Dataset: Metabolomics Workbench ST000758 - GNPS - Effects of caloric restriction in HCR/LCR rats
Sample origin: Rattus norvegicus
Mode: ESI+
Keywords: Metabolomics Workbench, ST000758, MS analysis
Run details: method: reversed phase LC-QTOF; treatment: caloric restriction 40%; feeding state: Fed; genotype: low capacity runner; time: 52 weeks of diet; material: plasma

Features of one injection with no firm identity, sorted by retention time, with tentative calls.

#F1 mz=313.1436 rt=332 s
65.0441 7 | 69.0708 15 = C5H9+ | 83.0880 4 | 91.0549 71 = C7H7+ | 149.0218 100 | 205.0846 23 = C12H13O3+ (loss of C7H8O) | 205.0980 7 | 295.2325 7
Annotation: Best ion formula, uncertain: C19H21O4+. This scan alone may not settle the call.

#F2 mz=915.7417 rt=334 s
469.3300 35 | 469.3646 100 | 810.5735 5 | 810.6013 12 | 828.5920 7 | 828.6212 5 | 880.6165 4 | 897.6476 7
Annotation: Best ion formula, uncertain: C58H100NaO6+. This scan alone may not settle the call.

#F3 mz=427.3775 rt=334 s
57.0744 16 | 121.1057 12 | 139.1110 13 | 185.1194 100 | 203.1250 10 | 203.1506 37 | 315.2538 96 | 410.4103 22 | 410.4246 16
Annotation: The ion is C26H51O4+. This scan alone may not settle the call.

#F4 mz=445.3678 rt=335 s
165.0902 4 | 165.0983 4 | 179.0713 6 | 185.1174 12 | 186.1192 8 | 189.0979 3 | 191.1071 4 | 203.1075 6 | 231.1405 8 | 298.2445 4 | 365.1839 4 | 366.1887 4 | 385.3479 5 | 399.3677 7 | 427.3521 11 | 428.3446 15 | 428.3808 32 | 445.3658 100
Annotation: The ion is C29H49O3+. This scan alone may not settle the call.

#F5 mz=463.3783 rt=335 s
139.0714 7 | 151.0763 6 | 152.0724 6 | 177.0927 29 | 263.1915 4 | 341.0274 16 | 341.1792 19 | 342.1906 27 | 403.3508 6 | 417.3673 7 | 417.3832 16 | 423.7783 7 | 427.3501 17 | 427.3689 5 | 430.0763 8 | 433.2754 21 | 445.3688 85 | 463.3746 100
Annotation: Best ion formula, uncertain: C29H51O4+.

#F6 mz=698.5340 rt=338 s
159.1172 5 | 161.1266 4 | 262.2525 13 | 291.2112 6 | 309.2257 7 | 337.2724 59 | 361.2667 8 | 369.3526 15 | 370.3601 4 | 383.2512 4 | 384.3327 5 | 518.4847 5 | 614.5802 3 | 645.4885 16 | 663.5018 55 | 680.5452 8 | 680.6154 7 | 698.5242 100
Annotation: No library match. No confident formula. Mass differences fit H2O + NH3 to 663.5018. By mass alone: 159.1172 C12H15+.

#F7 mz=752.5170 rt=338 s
146.9817 1 = C2H5NaO4P+ | 367.3360 3 | 383.3309 11 | 384.3313 1 | 547.4710 3 | 569.4525 12 | 573.5219 2 | 617.4571 1 | 681.5201 1 | 693.4429 16 = C37H67NaO8P+ (loss of C3H9N) | 699.5178 1 | 699.5427 2 | 717.5452 5 | 734.5483 1 | 735.4531 1 | 735.5222 1 | 735.5691 3 | 752.5184 100 = C40H76NNaO8P+ (precursor)
Annotation: Best ion formula, uncertain: C40H76NNaO8P+. Class: Glycerophospholipids.

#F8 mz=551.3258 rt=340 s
327.0764 22 = C18H16O4P+ | 369.3520 7 | 383.1406 32 = C22H24O4P+ (loss of C12H24) | 439.2024 86 = C26H32O4P+ (loss of C8H16) | 495.2654 55 = C30H40O4P+ (loss of C4H8) | 551.3273 100 = C34H48O4P+ (precursor)
Annotation: [M+H]+ of C34H47O4P; best candidate, uncertain: bis(2,4-ditert-butylphenyl) phenyl phosphate, CC(C)(C)c1ccc(OP(=O)(Oc2ccccc2)Oc2ccc(C(C)(C)C)cc2C(C)(C)C)c(C(C)(C)C)c1. Class: Organic phosphoric acids and derivatives.
Candidates for C34H47O4P [M+H]+, with the chance of each: bis(2,4-ditert-butylphenyl) phenyl phosphate, CC(C)(C)c1ccc(OP(=O)(Oc2ccccc2)Oc2ccc(C(C)(C)C)cc2C(C)(C)C)c(C(C)(C)C)c1: 55% | other: 45%

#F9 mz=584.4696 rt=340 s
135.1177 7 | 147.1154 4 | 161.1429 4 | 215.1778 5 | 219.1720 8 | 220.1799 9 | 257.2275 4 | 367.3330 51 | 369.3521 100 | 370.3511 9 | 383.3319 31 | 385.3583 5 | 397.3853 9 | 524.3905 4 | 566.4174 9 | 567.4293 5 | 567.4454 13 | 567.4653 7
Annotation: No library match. No confident formula. Mass differences fit NH3 to 567.4454. By mass alone: 135.1177 C10H15+.

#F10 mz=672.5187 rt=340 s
161.1319 4 = C12H17+ | 369.3510 100 | 568.4379 25 | 612.4627 21 = C36H63NNaO5+ (loss of C3H8O) | 637.4730 17 | 654.5090 5 = C39H69NNaO5+ (loss of H2O) | 655.4530 8 | 655.4911 4 = C39H68NaO6+ (loss of NH3) | 672.5152 76 = C39H71NNaO6+ (precursor)
Annotation: Best ion formula, uncertain: C39H71NNaO6+. This ion alone may not settle the call.

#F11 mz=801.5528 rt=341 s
203.1429 8 = C14H19O+ | 219.1741 100 = C15H23O+ | 220.1440 7 = C12H18N3O+ | 672.3978 3 | 728.4617 11 = C44H62N3O6+ (loss of C4H11N) | 784.5238 41 = C48H70N3O6+ (loss of NH3) | 798.9742 5 | 801.5486 52 = C48H73N4O6+ (precursor)
Annotation: [M+NH4]+ of C48H69N3O6; best candidate, uncertain: Irganox 3114, CC(C)(C)c1cc(Cn2c(=O)n(Cc3cc(C(C)(C)C)c(O)c(C(C)(C)C)c3)c(=O)n(Cc3cc(C(C)(C)C)c(O)c(C(C)(C)C)c3)c2=O)cc(C(C)(C)C)c1O. Class: Benzene and substituted derivatives.
Candidates for C48H69N3O6 [M+NH4]+, with the chance of each: Irganox 3114, CC(C)(C)c1cc(Cn2c(=O)n(Cc3cc(C(C)(C)C)c(O)c(C(C)(C)C)c3)c(=O)n(Cc3cc(C(C)(C)C)c(O)c(C(C)(C)C)c3)c2=O)cc(C(C)(C)C)c1O: 66% | other: 34%

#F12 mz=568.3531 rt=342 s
327.0788 8 = C18H16O4P+ | 383.1388 17 = C22H24O4P+ (loss of C12H27N) | 439.2016 51 = C26H32O4P+ (loss of C8H19N) | 495.2646 44 = C30H40O4P+ (loss of C4H11N) | 551.3281 100 = C34H48O4P+ (loss of NH3) | 568.3577 7 = C34H51NO4P+ (precursor)
Annotation: Ion C34H51NO4P+, likely [M+NH4]+ of C34H47O4P; structure open.
Candidates for C34H47O4P [M+NH4]+, with the chance of each: bis(2,4-ditert-butylphenyl) phenyl phosphate, CC(C)(C)c1ccc(OP(=O)(Oc2ccccc2)Oc2ccc(C(C)(C)C)cc2C(C)(C)C)c(C(C)(C)C)c1: 22% | CC(C)(C)c1ccc(OP(=O)(Oc2ccc(C(C)(C)C)cc2)Oc2ccc(C(C)(C)C)cc2C(C)(C)C)cc1 (in silico): 12% | other: 66%

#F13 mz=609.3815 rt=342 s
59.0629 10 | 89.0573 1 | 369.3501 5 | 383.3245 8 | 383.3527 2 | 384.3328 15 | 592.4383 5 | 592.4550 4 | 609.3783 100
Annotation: Best ion formula, uncertain: C36H54N2O4P+. This ion alone may not settle the call.

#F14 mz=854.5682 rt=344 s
184.0729 15 = C5H15NO4P+ | 577.5167 8 = C37H69O4+ | 794.5103 1 | 801.5546 1 | 836.6107 21 | 837.5369 1 | 837.5684 1 | 854.5685 100 = C50H81NO8P+ (precursor)
Annotation: Best ion formula, uncertain: C50H81NO8P+.

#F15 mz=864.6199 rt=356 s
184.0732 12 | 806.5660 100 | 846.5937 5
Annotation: Tentatively the lipid Hex2Cer 34:1;O2 (C46H87NO13, [M+H]+). What was isolated is the M+2 isotope of that ion.

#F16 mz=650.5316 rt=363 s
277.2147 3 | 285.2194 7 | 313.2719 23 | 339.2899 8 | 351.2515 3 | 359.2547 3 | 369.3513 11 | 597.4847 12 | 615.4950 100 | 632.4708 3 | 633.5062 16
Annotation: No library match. Formula candidates: C39H72NO6+ (score 0.62, explains 88%). The first would be C39H68O6 as [M+NH4]+. Assuming C39H72NO6+: fragment formulas: 633.5062 C39H69O6+, 615.4950 C39H67O5+, 597.4847 C39H65O4+, 369.3513 C27H45+, 339.2899 C21H39O3+, 313.2719 C19H37O3+, 285.2194 C20H29O+. Mass differences fit NH3 to 633.5062, H2O + NH3 to 615.4950.

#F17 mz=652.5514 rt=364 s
243.2103 3 | 261.2216 8 = C18H29O+ | 335.2576 11 = C21H35O3+ | 339.2885 21 = C21H39O3+ | 369.3508 10 | 599.5006 66 = C39H67O4+ (loss of 2 H2O + NH3) | 617.5119 100 = C39H69O5+ (loss of H2O + NH3) | 652.5461 13 = C39H74NO6+ (precursor)
Annotation: Best ion formula, uncertain: C39H74NO6+.

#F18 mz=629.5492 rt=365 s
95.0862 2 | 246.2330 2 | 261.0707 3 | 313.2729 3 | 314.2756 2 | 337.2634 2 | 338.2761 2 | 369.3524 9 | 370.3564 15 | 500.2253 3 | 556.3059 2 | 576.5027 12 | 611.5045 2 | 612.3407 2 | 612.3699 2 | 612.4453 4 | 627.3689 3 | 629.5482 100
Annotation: Best ion formula, uncertain: C41H73O4+.

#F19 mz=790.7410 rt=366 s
184.0724 11 | 369.3503 100 = C27H45+ | 370.3520 4 | 371.3573 4 | 404.3859 41 = C27H50NO+ | 732.5504 50 | 790.7386 3 = C54H96NO2+ (precursor)
Annotation: Best ion formula, uncertain: C54H96NO2+.

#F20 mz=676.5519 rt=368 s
267.2112 4 = C20H27+ | 285.2212 10 = C20H29O+ | 307.1129 5 | 308.1211 3 | 313.2775 3 | 337.2737 3 | 339.2896 68 = C21H39O3+ | 359.2598 9 = C23H35O3+ | 369.3524 5 = C27H45+ | 616.1819 5 | 623.5003 15 = C41H67O4+ (loss of 2 H2O + NH3) | 641.5125 100 = C41H69O5+ (loss of H2O + NH3) | 676.5464 30 = C41H74NO6+ (precursor)
Annotation: Ion C41H74NO6+, likely [M+NH4]+ of C41H70O6; structure open. Class: Glycerolipids.

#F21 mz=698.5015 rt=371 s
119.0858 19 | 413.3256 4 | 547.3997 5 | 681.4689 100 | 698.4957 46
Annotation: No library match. Formula candidates: C42H68NO7+ (score 0.12, explains 95%). By mass alone: 119.0858 C9H11+.

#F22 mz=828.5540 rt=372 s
184.0718 4 | 369.3541 1 = C27H45+ | 623.5085 1 | 645.4813 12 | 769.4734 14 = C43H71NaO8P+ (loss of C3H9N) | 770.5634 3 | 782.5644 1 | 783.5693 2 | 793.5499 1 | 806.5662 3 | 807.5504 1 | 807.5748 1 | 810.5913 3 | 828.5482 100 = C46H80NNaO8P+ (precursor)
Annotation: Ion C46H80NNaO8P+, likely [M+Na]+ of C46H80NO8P; structure open. Class: Glycerophospholipids.

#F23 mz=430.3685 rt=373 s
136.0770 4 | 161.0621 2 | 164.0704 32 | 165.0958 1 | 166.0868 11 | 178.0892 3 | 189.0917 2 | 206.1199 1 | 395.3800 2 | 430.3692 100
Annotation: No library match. Formula candidates: C28H48NO2+ (score 0.70, explains 48%). The first would be C28H47NO2 as [M+H]+. Assuming C28H48NO2+: main product ions: 189.0917 C12H13O2+, 166.0868 C9H12NO2+, 164.0704 C9H10NO2+.

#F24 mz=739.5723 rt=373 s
184.0762 1 | 367.3386 2 = C27H43+ | 368.3358 4 | 386.3545 1 | 556.5051 13 | 680.4962 21 = C37H72NNaO6P+ (loss of C3H9N) | 739.5664 100 = C40H81N2NaO6P+ (precursor)
Annotation: Ion C40H81N2NaO6P+, likely [M+Na]+ of C40H81N2O6P; structure open.

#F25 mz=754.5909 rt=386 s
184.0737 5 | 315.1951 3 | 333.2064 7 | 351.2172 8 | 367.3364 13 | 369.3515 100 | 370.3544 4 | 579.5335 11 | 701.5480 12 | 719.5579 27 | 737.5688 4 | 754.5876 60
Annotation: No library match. Formula candidates: C42H80N3O8+ (score 0.18, explains 95%). Mass differences fit H2O + NH3 to 719.5579.
